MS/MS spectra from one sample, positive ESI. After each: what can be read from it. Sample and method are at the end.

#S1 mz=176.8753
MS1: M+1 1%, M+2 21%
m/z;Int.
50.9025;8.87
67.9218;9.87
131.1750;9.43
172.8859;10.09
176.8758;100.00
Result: Reads as inorganic or metal-containing ion. Confidence 0.65. Eluted at 747 s. CE 35.

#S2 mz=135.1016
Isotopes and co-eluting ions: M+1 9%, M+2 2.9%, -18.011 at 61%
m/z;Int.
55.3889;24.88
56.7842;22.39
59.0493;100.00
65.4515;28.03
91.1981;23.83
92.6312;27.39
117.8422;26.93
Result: The ion is C6H15O3+. This scan alone may not settle the call. Some main peaks are unassigned, so the spectrum may be mixed. Eluted at 747 s. CE 35.

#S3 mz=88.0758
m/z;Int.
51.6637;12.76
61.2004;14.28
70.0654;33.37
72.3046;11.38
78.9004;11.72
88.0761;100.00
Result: The ion is C4H10NO+. This scan alone may not settle the call. Eluted at 748 s. CE 35.

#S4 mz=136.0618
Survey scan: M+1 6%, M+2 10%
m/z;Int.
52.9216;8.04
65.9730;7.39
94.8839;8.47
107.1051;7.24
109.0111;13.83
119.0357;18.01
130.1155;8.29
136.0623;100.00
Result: The ion is C5H6N5+. Eluted at 749 s. CE 35.

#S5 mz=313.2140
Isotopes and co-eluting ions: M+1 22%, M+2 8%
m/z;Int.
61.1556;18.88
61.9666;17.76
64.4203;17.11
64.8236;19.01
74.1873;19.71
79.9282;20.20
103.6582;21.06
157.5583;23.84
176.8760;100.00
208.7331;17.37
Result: The ion is C16H34KO3+. This ion alone may not settle the call. Some main peaks are unassigned, so the spectrum may be mixed. Eluted at 749 s. CE 35.

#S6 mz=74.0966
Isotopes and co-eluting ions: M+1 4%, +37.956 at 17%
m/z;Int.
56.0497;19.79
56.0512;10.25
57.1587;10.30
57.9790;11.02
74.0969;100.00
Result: Tentative composition C4H12N+. Eluted at 749 s. CE 35.

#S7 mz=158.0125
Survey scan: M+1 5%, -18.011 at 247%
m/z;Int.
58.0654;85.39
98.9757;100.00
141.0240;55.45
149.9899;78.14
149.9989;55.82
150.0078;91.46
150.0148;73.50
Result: Reads as inorganic or metal-containing ion. This scan alone may not settle the call. Confidence 0.78. Eluted at 750 s. CE 35.

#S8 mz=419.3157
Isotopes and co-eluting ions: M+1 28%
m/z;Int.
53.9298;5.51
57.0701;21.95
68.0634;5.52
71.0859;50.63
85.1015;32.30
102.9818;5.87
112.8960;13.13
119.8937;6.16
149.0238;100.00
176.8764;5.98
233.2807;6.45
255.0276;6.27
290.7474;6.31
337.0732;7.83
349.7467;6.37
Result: Likely formula C26H42O4 ([M+H]+, ion C26H43O4+). This scan alone may not settle the call. Confidence 0.73. Eluted at 751 s. CE 35.
Chance of each structure for C26H42O4 [M+H]+: Diisononyl phthalate, CC(C)CCCCCCOC(=O)c1ccccc1C(=O)OCCCCCCC(C)C (0.39) | bis(4,5,5-trimethylhexyl) benzene-1,2-dicarboxylate, CC(CCCOC(=O)c1ccccc1C(=O)OCCCC(C)C(C)(C)C)C(C)(C)C (0.05) | Octyl decyl phthalate, CCCCCCCCCCOC(=O)c1ccccc1C(=O)OCCCCCCCC (0.04) | bis(4,5-dimethylheptyl) benzene-1,2-dicarboxylate, CCC(C)C(C)CCCOC(=O)c1ccccc1C(=O)OCCCC(C)C(C)CC (0.04) | not listed (0.48)
Fragment ions: 57.0701: C4H9+ | 71.0859: C5H11+ | 85.1015: C6H13+ | 149.0238: C8H5O3+

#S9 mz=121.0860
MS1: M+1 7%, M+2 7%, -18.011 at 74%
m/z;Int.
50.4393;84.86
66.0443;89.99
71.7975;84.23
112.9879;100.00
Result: Tentative composition C5H13O3+. This scan alone may not settle the call. Some main peaks are unassigned, so the spectrum may be mixed. Eluted at 751 s. CE 35.

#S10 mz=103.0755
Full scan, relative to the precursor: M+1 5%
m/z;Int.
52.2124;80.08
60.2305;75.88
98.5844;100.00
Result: The ion is C5H11O2+. This scan alone may not settle the call. Some main peaks are unassigned, so the spectrum may be mixed. Eluted at 751 s. CE 35.

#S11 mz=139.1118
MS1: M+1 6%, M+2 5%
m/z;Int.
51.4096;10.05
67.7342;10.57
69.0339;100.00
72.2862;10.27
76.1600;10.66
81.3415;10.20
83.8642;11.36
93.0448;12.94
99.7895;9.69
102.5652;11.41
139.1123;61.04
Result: [M+H]+ of C9H14O; probably Isophorone, CC1=CC(=O)CC(C)(C)C1 or a near isomer. Confidence 0.75. Eluted at 751 s. CE 35.
Chance of each structure for C9H14O [M+H]+: Isophorone, CC1=CC(=O)CC(C)(C)C1 (0.33) | 3,4,5-trimethylcyclohex-2-en-1-one, CC1=CC(=O)CC(C)C1C (0.06) | 6-methylocta-2,5-dien-4-one, CC=CC(=O)C=C(C)CC (0.05) | nona-1,3-dien-1-one, CCCCCC=CC=C=O (0.04) | not listed (0.52)
Fragment ions: 69.0339: C4H5O+ | 139.1123: C9H15O+ precursor

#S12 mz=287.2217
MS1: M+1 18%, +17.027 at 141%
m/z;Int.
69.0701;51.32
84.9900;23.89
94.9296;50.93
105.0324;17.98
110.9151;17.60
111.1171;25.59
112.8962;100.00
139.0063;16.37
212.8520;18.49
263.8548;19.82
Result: Tentative composition C16H31O4+. This scan alone may not settle the call. Some main peaks are unassigned, so the spectrum may be mixed. Eluted at 751 s. CE 35.

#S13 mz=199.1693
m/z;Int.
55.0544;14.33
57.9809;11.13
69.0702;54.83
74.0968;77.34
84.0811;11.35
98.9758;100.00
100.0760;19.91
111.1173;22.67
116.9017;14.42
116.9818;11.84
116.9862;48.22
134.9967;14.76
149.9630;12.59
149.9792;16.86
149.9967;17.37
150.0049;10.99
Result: Formula: undetermined. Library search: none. The spectrum may be mixed. Eluted at 752 s. CE 35.

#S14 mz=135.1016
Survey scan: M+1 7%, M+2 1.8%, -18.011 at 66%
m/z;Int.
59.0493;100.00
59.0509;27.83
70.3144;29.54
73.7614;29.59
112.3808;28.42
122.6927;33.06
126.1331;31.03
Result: Likely formula C6H14O3 ([M+H]+, ion C6H15O3+). Some main peaks are unassigned, so the spectrum may be mixed. Eluted at 753 s. CE 35.

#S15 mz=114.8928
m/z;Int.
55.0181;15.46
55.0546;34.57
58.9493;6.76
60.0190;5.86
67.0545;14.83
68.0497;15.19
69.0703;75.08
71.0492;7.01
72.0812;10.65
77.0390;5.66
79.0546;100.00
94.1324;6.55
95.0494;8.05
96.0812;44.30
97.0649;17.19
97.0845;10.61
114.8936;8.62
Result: Formula: undetermined. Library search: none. The spectrum may be mixed. Eluted at 754 s. CE 35.

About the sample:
Source: Vibrio cholerae
MS platform: Thermo Fusion Orbitrap
Run details: method: hilic pos; strain: N16961 background; material: bacterial cells
Project: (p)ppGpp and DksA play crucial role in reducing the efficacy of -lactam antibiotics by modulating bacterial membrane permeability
